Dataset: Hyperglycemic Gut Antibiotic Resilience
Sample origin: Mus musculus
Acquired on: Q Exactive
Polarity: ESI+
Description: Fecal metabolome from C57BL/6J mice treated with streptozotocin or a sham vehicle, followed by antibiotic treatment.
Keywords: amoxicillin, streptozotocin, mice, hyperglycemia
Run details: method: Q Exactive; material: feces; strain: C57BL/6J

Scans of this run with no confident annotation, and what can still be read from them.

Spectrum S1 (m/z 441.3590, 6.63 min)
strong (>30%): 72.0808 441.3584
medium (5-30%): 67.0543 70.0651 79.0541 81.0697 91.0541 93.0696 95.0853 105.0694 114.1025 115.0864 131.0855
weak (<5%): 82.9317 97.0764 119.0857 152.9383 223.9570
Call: Main product ions: 114.1025 C5H12N3+, 72.0808 C4H10N+. C27H45N4O+; most likely C27H44N4O as [M+H]+. No structure assigned.

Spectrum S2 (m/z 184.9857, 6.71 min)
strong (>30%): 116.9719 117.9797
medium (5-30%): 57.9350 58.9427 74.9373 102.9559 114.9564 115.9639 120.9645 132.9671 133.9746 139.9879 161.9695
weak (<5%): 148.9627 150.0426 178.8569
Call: Reads as inorganic or metal-containing ion.

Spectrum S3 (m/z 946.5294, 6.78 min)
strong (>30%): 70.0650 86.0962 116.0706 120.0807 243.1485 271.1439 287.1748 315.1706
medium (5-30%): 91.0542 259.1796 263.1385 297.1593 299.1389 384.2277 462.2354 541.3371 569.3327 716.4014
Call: Small ions: 120.0807 C8H10N+, 116.0706 C5H10NO2+, 91.0542 C7H7+, 86.0962 C5H12N+, 70.0650 C4H8N+. Often a marker: 120.0807 (phenylalanine immonium), 91.0542 (benzyl or tropylium), 86.0962 (leucine or isoleucine immonium); isomers are possible. No formula scored well. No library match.
